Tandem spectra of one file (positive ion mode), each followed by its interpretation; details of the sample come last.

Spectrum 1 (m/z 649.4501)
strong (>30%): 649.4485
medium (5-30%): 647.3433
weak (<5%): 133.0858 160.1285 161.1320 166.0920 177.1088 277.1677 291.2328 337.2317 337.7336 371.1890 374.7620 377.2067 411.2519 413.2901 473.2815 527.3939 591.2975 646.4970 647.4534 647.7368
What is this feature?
Tentative composition C32H66NaO11+. A better scan would help confirm this. Retention time: 393 s.

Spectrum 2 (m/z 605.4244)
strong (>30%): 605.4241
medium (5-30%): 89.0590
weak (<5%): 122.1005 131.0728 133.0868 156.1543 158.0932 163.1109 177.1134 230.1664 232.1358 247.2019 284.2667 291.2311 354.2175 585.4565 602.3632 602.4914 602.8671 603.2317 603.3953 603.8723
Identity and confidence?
[M+Na]+ of C30H62O10; a weak lead is Polidocanol, CCCCCCCCCCCCOCCOCCOCCOCCOCCOCCOCCOCCOCCO or something close to it. Retention time: 393 s.

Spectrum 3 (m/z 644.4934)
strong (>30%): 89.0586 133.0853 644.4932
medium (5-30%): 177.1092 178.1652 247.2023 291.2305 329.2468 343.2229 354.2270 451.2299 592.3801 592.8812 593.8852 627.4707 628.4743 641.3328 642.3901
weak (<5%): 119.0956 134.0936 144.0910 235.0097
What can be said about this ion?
[M+NH4]+ of C32H66O11; a weak lead is CCCCCCCCCCCCOCCOCCOCCOCCOCCOCCOCCOCCOCCOCCO or something close to it. Retention time: 393 s.

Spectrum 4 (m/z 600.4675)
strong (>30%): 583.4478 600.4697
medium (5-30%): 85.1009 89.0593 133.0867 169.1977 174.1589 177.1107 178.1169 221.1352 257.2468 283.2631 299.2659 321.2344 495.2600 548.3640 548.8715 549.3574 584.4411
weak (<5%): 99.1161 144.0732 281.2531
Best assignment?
Composition C30H66NO10+; not identified further. Retention time: 393 s.

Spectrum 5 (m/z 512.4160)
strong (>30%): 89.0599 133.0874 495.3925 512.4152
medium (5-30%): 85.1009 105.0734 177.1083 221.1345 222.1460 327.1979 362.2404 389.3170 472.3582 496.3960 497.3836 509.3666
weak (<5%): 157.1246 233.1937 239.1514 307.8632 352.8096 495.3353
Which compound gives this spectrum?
Composition C26H58NO8+; not identified further. A better scan would help confirm this. Retention time: 395 s.

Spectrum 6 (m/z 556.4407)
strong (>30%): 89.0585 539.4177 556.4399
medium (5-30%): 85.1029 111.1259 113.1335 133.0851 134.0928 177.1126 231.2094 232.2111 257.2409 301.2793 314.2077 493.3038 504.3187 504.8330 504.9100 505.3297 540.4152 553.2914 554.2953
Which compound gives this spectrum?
Tentative composition C28H62NO9+. A better scan would help confirm this. Retention time: 396 s.

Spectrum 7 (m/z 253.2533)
strong (>30%): 81.0713 123.1153 141.1277 [C9H17O+] 253.2538 [C17H33O+ (precursor)]
medium (5-30%): 85.1035 95.0855 [C7H11+] 97.1008 [C7H13+] 109.1005 [C8H13+] 111.1175 [C8H15+] 127.1188 142.1333 151.1509 169.1573 235.2415 [C17H31+ (loss of H2O)] 236.2473
weak (<5%): 83.0850 [C6H11+] 86.9447 124.1199 137.1252 155.9791 170.1585 176.9824
What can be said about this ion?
Tentative composition C17H33O+. A better scan would help confirm this. Retention time: 397 s.
Possible structures for C17H32O [M+H]+ (probability): heptadec-16-en-2-one, C=CCCCCCCCCCCCCCC(C)=O, p=12%; 2-[(Z)-dec-2-enyl]-3-pentyloxirane, CCCCCCCC=CCC1OC1CCCCC, p=7%; something else, p=81%

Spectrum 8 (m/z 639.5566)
strong (>30%): 299.2577 [C18H35O3+] 343.2216
medium (5-30%): 141.1259 149.1317 [C11H17+] 253.2162 [C16H29O2+] 253.2542 281.2469 [C18H33O2+] 287.2747 300.2632 305.2836 [C21H37O+] 323.2932 341.2998 344.2202 577.3337 637.3582
weak (<5%): 81.0696 83.0856 109.1012 [C8H13+] 121.1015 125.1303 165.1283 263.2356
Which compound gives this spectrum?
Tentative composition C39H75O6+. Retention time: 399 s.

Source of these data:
Organism or sample type: Homo sapiens
Instrument: maXis
Study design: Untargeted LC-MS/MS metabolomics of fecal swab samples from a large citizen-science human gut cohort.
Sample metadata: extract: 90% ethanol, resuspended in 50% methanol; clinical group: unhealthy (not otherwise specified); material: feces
Title: AmericanGut3K dataset
Keywords: Fecal
